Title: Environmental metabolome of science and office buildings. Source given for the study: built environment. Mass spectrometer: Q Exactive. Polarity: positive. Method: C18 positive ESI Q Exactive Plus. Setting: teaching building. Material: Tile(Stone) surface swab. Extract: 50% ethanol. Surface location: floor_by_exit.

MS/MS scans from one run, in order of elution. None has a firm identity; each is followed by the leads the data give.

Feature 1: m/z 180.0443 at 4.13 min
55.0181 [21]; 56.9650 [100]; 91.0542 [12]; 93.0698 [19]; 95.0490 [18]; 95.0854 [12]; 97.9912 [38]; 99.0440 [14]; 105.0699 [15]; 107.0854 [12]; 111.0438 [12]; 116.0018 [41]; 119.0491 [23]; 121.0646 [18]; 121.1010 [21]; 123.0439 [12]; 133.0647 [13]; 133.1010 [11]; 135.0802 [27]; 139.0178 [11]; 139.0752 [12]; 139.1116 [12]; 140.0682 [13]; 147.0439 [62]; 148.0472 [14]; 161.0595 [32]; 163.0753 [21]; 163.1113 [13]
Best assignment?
Small ions: 105.0699 C8H9+, 55.0181 C3H3O+.

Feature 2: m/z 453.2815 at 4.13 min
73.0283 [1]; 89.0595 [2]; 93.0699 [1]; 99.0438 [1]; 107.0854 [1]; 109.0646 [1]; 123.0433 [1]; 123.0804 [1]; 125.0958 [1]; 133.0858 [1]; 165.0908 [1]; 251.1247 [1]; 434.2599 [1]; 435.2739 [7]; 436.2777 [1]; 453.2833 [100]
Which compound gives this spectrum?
Fragment formulas: 165.0908 C10H13O2+, 125.0958 C8H13O+, 89.0595 C4H9O2+, 73.0283 C3H5O2+. Likely formula C23H42O7 ([M+Na]+, ion C23H42NaO7+).

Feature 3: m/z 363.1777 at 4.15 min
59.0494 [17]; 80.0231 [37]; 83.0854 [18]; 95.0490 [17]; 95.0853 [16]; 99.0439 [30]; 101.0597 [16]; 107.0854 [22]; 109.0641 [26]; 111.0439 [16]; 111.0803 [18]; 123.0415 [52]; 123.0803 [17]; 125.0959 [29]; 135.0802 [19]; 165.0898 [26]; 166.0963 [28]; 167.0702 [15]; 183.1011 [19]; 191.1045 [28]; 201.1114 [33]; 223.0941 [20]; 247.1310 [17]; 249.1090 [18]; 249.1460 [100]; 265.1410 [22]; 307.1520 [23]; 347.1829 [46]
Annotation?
Tentative composition C18H28NaO6+. This ion alone may not settle the call.

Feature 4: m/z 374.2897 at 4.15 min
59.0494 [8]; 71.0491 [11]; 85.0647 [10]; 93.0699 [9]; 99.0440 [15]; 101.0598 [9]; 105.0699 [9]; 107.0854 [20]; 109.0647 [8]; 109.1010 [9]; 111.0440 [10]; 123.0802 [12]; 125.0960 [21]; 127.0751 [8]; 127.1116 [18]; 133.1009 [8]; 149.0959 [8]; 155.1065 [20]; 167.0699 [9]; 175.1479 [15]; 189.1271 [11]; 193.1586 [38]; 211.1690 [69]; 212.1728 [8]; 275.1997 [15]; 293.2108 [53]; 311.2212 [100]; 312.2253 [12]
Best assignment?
Ion formula C20H40NO5+; adduct and structure open. This scan alone may not settle the call.

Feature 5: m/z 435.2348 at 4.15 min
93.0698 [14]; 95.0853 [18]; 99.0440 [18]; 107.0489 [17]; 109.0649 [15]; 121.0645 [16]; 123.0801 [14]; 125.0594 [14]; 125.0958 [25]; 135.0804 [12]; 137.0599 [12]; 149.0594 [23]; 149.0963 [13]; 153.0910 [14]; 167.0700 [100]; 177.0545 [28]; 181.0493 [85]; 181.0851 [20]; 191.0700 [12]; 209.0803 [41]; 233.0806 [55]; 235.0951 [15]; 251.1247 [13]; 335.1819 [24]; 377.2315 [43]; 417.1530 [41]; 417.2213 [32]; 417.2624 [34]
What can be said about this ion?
Candidate ion formulas, none certain: C22H36NaO7+, score 0.60. The first would be C22H36O7 as [M+Na]+. Small ions: 125.0958 C8H13O+, 121.0645 C8H9O+, 107.0489 C7H7O+, 99.0440 C5H7O2+, 95.0853 C7H11+.

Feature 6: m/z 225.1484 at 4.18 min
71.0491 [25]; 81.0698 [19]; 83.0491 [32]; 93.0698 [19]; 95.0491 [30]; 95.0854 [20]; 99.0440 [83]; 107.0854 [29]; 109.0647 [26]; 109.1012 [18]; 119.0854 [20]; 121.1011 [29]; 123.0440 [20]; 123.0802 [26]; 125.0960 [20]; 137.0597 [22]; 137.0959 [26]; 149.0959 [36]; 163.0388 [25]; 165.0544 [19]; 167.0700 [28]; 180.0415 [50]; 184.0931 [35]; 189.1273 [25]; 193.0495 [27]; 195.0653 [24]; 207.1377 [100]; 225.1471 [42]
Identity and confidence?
Fragment formulas: 207.1377 C13H19O2+, 99.0440 C5H7O2+. Likely formula C13H20O3 ([M+H]+, ion C13H21O3+).

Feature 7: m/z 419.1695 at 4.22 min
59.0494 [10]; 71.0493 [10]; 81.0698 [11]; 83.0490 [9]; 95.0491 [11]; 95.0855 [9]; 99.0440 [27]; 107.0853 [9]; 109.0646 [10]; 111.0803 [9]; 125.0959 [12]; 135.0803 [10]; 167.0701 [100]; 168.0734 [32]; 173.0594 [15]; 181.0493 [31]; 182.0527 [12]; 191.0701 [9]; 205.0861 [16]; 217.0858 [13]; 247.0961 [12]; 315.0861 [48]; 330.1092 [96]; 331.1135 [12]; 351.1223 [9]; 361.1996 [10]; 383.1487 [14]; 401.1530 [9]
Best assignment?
Main product ions: 315.0861 C17H15O6+, 205.0861 C12H13O3+, 181.0493 C9H9O4+, 173.0594 C11H9O2+, 167.0701 C9H11O3+, 99.0440 C5H7O2+. Tentatively syringaresinol, COc1cc(C2OCC3C(c4cc(OC)c(O)c(OC)c4)OCC23)cc(OC)c1O (C22H26O8, [M+H]+).
Candidates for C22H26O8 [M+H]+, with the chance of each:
  syringaresinol, COc1cc(C2OCC3C(c4cc(OC)c(O)c(OC)c4)OCC23)cc(OC)c1O 0.60
  COc1cc(O)cc(OC)c1C1OCC2C(c3c(OC)cc(O)cc3OC)OCC12 0.03
  other 0.37

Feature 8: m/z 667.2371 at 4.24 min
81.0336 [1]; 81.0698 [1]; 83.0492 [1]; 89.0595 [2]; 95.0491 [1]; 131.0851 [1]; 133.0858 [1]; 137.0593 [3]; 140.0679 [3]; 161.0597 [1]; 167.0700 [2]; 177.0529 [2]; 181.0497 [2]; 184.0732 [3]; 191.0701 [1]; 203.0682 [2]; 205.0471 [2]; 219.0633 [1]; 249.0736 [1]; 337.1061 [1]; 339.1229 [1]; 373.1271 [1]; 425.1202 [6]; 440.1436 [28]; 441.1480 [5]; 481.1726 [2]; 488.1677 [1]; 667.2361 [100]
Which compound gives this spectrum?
[M+Na]+ of C33H40O13; a weak lead is COc1cc(C(O)C(CO)Oc2c(OC)cc(C3OCC4C(c5cc(OC)c(O)c(OC)c5)OCC34)cc2OC)cc(OC)c1O or something close to it. Class: Furanoid lignans.
Candidates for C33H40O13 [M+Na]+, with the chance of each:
  COc1cc(C(O)C(CO)Oc2c(OC)cc(C3OCC4C(c5cc(OC)c(O)c(OC)c5)OCC34)cc2OC)cc(OC)c1O 0.32
  COc1cc(C2OCC3C(c4cc(OC)c(OC(CO)C(O)c5ccc(OC)c(O)c5OC)c(OC)c4)OCC23)cc(OC)c1O 0.21
  other 0.47

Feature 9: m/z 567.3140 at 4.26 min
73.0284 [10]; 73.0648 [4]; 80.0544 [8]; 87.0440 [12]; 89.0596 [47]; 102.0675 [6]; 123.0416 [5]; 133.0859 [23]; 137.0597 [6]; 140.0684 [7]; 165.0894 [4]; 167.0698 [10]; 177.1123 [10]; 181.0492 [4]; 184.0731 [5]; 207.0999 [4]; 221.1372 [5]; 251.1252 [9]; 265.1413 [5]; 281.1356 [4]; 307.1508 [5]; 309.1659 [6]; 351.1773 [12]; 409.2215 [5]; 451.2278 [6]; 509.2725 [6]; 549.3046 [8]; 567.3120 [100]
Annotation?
Likely formula C28H48O10 ([M+Na]+, ion C28H48NaO10+). This scan alone may not settle the call.

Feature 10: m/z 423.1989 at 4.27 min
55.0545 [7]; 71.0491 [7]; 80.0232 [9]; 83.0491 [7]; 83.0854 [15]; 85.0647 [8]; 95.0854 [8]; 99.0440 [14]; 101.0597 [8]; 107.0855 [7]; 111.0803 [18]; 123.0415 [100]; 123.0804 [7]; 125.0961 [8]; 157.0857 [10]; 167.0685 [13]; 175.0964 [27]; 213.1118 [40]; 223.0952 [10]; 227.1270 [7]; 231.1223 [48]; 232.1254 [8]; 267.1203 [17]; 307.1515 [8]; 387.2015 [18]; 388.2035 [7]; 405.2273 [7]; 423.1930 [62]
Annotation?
Tentative composition C20H32NaO8+. This ion alone may not settle the call.

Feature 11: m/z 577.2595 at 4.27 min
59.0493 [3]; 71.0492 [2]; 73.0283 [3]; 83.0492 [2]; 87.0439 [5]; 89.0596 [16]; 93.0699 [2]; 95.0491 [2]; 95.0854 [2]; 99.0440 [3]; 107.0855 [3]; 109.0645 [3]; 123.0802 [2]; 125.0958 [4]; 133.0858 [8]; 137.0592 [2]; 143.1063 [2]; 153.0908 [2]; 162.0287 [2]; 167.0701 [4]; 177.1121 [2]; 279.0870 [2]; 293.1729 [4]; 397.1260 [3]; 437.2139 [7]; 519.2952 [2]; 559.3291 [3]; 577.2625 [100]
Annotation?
Small ions: 167.0701 C9H11O3+, 133.0858 C6H13O3+, 125.0958 C8H13O+, 89.0596 C4H9O2+, 87.0439 C4H7O2+.

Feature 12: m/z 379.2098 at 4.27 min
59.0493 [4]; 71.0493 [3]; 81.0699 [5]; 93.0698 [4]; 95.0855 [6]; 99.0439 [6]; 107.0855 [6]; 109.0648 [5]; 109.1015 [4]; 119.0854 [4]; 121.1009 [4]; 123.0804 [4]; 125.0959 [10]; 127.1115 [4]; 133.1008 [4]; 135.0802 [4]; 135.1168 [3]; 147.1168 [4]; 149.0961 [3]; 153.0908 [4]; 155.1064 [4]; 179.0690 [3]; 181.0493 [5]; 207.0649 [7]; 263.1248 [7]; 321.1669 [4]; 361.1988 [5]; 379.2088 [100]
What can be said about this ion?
Tentative composition C19H32NaO6+. This ion alone may not settle the call.

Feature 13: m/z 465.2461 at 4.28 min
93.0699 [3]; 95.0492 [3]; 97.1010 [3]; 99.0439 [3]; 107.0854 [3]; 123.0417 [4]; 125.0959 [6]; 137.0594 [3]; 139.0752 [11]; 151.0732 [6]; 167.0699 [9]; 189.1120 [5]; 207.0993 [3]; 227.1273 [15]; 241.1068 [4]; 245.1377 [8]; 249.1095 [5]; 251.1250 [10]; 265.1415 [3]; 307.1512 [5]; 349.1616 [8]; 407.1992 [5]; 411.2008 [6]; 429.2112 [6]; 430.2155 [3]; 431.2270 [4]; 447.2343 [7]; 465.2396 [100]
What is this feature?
Candidate ion formulas, none certain: C23H38NaO8+, score 0.30. Small ions: 139.0752 C8H11O2+, 125.0959 C8H13O+, 107.0854 C8H11+, 99.0439 C5H7O2+, 97.1010 C7H13+.

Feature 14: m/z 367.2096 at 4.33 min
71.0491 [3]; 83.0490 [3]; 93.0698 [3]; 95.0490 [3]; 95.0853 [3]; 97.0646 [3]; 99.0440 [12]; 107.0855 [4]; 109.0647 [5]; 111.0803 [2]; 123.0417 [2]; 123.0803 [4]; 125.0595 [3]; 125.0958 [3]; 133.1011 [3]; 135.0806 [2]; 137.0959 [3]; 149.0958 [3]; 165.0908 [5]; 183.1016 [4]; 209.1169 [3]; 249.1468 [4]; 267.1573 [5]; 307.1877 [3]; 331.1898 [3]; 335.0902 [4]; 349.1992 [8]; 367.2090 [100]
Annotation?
Fragments: 183.1016 C10H15O3+, 165.0908 C10H13O2+, 109.0647 C7H9O+, 99.0440 C5H7O2+. Tentative composition C20H31O6+.

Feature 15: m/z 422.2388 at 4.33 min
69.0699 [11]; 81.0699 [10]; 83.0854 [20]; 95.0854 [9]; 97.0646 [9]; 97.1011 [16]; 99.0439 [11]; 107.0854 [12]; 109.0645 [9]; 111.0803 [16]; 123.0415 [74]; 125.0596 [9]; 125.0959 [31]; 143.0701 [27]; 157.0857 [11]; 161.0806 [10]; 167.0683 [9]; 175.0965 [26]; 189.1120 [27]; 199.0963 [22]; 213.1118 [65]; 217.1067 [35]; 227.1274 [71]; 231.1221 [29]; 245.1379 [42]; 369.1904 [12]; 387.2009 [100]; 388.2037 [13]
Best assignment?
Tentative composition C19H36NO9+.

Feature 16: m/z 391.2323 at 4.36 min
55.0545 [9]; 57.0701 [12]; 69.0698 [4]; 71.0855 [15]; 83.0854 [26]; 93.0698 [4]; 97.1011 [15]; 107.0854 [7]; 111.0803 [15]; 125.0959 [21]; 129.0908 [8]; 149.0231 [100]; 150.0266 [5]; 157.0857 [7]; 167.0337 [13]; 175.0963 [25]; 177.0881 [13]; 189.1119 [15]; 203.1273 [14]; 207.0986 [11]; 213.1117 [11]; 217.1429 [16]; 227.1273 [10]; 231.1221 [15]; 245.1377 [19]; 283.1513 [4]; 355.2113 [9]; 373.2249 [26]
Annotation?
Tentative composition C19H35O8+.

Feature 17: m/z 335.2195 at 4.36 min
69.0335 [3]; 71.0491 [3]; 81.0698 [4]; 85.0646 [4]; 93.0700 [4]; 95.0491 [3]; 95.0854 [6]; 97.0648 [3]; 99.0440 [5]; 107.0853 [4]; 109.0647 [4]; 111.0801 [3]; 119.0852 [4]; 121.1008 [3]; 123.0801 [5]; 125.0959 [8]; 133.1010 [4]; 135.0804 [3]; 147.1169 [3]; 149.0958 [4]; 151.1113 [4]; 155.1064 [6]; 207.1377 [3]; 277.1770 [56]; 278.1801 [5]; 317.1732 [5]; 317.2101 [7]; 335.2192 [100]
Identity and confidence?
Losses from the precursor: H2O to 317.2101. Small ions: 155.1064 C9H15O2+, 125.0959 C8H13O+, 123.0801 C8H11O+, 99.0440 C5H7O2+, 95.0854 C7H11+.

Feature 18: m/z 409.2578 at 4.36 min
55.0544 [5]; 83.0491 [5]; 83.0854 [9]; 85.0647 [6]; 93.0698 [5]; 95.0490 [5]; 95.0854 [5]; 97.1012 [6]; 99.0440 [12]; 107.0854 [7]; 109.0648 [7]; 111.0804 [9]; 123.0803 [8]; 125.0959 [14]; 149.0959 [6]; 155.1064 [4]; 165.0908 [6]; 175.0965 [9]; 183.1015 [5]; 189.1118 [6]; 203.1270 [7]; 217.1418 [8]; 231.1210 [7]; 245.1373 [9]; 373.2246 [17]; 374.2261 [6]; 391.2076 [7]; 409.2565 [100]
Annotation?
Small ions: 125.0959 C8H13O+, 123.0803 C8H11O+, 111.0804 C7H11O+, 99.0440 C5H7O2+, 83.0854 C6H11+.

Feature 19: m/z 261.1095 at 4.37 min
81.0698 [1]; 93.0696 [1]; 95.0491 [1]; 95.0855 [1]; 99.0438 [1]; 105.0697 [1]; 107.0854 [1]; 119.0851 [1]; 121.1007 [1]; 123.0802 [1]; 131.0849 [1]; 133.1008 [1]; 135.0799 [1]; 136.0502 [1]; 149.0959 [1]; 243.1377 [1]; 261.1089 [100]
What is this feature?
Likely formula C13H18O4 ([M+Na]+, ion C13H18NaO4+).
